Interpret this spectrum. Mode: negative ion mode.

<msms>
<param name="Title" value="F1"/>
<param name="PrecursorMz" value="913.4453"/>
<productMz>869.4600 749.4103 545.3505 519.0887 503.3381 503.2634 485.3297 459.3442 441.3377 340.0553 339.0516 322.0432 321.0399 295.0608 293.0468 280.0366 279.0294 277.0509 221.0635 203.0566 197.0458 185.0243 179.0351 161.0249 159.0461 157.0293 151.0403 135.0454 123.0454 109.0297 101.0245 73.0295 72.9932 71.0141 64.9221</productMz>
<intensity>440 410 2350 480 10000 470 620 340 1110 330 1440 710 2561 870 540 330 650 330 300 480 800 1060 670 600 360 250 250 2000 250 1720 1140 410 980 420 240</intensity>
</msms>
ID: Fragments with one fitting formula: 109.0297 C6H5O2-, 101.0245 C4H5O3-, 72.9932 C2HO3-. Energy setting: 27.5.
